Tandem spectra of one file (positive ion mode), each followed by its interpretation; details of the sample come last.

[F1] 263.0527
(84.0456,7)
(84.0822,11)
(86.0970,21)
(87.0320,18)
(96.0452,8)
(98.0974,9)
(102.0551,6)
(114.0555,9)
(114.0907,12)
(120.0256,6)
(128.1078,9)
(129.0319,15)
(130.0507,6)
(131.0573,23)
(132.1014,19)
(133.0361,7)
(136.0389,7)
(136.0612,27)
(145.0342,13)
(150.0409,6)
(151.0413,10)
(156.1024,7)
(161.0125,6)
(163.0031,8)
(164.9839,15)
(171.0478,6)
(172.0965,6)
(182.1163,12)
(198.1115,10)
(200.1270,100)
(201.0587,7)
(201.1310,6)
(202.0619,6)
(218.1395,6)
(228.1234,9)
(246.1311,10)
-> Small ions: 114.0555 C5H8NO2+, 102.0551 C4H8NO2+, 86.0970 C5H12N+. tR 21 s.

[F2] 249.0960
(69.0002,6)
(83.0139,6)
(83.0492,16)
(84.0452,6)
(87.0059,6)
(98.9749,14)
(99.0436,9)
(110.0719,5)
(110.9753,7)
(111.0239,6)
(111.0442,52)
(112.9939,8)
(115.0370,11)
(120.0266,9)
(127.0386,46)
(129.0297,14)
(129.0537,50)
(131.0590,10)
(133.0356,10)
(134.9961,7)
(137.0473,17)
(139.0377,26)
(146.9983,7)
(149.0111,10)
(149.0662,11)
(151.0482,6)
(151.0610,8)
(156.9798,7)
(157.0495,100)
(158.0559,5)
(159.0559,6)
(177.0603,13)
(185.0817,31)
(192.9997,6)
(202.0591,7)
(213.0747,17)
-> Precursor loses 2 H2O to 213.0747. Small ions: 111.0442 C6H7O2+, 83.0492 C5H7O+. tR 27 s.

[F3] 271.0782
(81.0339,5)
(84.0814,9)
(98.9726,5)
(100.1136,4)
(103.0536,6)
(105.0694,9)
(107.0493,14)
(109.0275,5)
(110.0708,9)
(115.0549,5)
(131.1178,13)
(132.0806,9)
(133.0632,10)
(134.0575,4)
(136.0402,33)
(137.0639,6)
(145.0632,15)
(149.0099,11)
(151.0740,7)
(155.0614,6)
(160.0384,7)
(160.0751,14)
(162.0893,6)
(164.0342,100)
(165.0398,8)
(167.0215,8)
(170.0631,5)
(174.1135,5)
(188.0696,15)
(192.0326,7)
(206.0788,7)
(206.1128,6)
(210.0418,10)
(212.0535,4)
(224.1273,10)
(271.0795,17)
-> Small ions: 110.0708 C5H8N3+, 107.0493 C7H7O+, 105.0694 C8H9+, 103.0536 C8H7+. tR 27 s.

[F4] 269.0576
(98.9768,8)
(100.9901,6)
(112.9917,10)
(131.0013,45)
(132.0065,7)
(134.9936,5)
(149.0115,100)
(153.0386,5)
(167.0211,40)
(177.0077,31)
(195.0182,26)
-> Reads as metal adduct ion. tR 68 s.

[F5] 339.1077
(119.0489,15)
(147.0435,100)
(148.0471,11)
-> [M+H]+ of C16H18O8; a weak lead is 4-P-Coumaroylquinic acid, O=C(C=Cc1ccc(O)cc1)OC1C(O)CC(O)(C(=O)O)CC1O or something close to it. tR 87 s.
Peak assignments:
  119.0489 C8H7O+
  147.0435 C9H7O2+
Structure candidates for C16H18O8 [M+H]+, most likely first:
  O=C(C=Cc1ccc(O)cc1)OC1CC(O)(C(=O)O)CC(O)C1O: 30%
  4-P-Coumaroylquinic acid, O=C(C=Cc1ccc(O)cc1)OC1C(O)CC(O)(C(=O)O)CC1O: 12%
  something else: 58%

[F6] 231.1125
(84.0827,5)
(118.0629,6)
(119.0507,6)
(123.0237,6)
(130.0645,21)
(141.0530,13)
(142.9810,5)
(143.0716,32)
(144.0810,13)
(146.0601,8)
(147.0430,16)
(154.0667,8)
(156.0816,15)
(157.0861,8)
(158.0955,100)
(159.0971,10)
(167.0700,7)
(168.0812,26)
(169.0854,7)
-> [M+H]+ of C13H14N2O2, probably Tetrahydroharman-3-carboxylic acid, CC1NC(C(=O)O)Cc2c1[nH]c1ccccc21. This scan alone may not settle the call. tR 112 s.
Peak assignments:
  130.0645 C9H8N+ indolylmethyl (quinolinium)
  143.0716 C10H9N+•
  144.0810 C10H10N+
  146.0601 C9H8NO+
  147.0430 C9H7O2+
  158.0955 C11H12N+
  168.0812 C12H10N+
Structure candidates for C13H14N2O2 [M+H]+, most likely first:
  Tetrahydroharman-3-carboxylic acid, CC1NC(C(=O)O)Cc2c1[nH]c1ccccc21: 80%
  something else: 20%

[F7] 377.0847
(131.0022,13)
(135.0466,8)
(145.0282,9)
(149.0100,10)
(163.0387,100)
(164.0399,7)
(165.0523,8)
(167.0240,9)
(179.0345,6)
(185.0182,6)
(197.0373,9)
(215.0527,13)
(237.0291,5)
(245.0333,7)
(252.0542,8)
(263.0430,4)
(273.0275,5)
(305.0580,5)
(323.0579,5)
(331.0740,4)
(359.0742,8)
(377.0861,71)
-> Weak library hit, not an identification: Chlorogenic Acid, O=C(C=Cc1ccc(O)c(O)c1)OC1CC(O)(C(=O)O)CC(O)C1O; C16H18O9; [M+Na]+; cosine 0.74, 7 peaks. tR 118 s.

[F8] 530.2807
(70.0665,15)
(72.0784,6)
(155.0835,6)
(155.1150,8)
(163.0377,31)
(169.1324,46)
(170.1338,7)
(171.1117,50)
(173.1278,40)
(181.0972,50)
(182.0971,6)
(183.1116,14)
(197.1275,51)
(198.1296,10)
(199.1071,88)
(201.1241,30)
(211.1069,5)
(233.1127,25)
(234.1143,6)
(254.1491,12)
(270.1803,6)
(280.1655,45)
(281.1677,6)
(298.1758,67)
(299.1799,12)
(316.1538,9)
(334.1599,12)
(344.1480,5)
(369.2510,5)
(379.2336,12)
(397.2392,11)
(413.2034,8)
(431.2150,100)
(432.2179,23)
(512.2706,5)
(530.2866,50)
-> Unassigned. tR 135 s.

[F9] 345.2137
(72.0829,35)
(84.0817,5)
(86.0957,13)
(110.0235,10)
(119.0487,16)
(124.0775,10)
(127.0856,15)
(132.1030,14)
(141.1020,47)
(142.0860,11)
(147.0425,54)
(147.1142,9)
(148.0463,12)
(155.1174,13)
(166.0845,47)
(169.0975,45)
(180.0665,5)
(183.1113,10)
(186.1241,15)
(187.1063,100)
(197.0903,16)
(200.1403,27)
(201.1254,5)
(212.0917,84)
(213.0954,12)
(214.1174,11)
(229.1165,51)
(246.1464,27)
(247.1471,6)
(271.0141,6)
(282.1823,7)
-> Likely formula C15H28N4O5 ([M+H]+, ion C15H29N4O5+). tR 152 s.
Peak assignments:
  86.0957 C5H12N+
  110.0235 C5H4NO2+
  119.0487 C8H7O+
  127.0856 C6H11N2O+
  141.1020 C7H13N2O+
  142.0860 C7H12NO2+
  147.0425 C7H5N3O+•
  155.1174 C8H15N2O+
  166.0845 C7H10N4O+•
  169.0975 C8H13N2O2+
  183.1113 C9H15N2O2+
  186.1241 C8H16N3O2+
  187.1063 C8H15N2O3+
  212.0917 C10H14NO4+
  214.1174 C9H16N3O3+
  229.1165 C10H17N2O4+
Structure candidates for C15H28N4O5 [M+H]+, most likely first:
  Val-Asn-Leu, CC(C)CC(NC(=O)C(CC(N)=O)NC(=O)C(N)C(C)C)C(=O)O: 15%
  Val-Asn-Ile, CCC(C)C(NC(=O)C(CC(N)=O)NC(=O)C(N)C(C)C)C(=O)O: 5%
  something else: 80%

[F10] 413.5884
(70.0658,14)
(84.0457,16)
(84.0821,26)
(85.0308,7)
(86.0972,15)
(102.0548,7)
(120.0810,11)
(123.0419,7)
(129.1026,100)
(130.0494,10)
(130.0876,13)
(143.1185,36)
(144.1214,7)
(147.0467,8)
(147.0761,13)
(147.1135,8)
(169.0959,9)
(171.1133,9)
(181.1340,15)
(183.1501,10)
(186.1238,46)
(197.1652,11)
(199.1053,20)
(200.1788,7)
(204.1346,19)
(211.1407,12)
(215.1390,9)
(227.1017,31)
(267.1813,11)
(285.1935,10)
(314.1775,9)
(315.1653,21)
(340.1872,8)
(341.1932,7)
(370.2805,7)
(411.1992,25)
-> Small ions: 147.0761 C5H11N2O3+, 143.1185 C7H15N2O+, 130.0494 C5H8NO3+, 129.1026 C6H13N2O+, 120.0810 C8H10N+, 102.0548 C4H8NO2+, 70.0658 C4H8N+. tR 182 s.

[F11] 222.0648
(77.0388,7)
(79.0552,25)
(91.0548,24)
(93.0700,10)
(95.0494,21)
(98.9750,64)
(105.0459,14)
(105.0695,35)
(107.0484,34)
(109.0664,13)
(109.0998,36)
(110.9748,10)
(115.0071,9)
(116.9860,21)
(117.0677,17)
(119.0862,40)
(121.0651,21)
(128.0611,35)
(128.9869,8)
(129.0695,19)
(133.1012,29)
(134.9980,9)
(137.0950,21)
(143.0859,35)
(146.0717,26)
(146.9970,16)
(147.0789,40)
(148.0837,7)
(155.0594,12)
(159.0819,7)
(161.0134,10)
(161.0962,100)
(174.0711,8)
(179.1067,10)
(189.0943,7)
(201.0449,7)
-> Small ions: 143.0859 C11H11+, 129.0695 C10H9+, 91.0548 C7H7+, 77.0388 C6H5+. tR 192 s.

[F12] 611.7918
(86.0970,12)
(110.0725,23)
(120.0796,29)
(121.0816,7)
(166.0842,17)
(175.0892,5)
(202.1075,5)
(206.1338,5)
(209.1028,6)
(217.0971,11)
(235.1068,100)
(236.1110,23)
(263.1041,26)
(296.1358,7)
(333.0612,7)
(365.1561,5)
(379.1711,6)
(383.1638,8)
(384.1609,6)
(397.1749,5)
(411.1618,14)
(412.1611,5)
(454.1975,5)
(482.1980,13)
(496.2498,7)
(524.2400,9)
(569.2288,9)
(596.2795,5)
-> Small ions: 120.0796 C8H10N+, 86.0970 C5H12N+. tR 234 s.

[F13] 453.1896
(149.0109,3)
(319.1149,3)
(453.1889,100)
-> Likely formula C24H30O7 ([M+Na]+, ion C24H30NaO7+). Likely class: Benzene and substituted derivatives. Another ion of the same compound would help confirm this. tR 333 s.
Peak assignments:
  319.1149 C15H20NaO6+
  453.1889 precursor

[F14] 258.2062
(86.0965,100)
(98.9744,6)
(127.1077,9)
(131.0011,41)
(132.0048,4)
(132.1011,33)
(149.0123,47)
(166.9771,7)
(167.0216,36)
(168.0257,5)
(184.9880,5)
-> Ion formula probably C14H28NO3+. This spectrum alone may not be enough to confirm it. tR 334 s.
Peak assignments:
  86.0965 C5H12N+
  132.1011 C6H14NO2+

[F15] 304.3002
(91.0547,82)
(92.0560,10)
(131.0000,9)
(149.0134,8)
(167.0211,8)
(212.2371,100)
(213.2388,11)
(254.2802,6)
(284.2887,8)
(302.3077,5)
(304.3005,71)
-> Formula candidates: C21H38N+ (46% of fragment height). Assuming C21H38N+: assigned ions: 212.2371 C14H30N+, 91.0547 C7H7+. tR 385 s.

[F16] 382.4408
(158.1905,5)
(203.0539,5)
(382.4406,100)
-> Ion formula probably C26H56N+. This scan alone may not settle the call. tR 544 s.
Peak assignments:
  158.1905 C10H24N+
  382.4406 precursor

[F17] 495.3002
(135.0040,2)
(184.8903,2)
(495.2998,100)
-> The ion is C29H45NaO3P+. Another ion of the same compound would help confirm this. tR 560 s.

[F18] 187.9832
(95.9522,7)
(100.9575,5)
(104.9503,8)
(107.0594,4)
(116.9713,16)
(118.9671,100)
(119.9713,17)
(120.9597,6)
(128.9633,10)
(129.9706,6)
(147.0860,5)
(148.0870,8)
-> Reads as inorganic or metal-containing ion. tR 645 s.

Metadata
Species: Malus domestica
Instrument: maXis
Material: apple cider
Strain: Ribston Pippin
Extract: methanol-water (4:1)
Method: maXis Impact, C18, positive
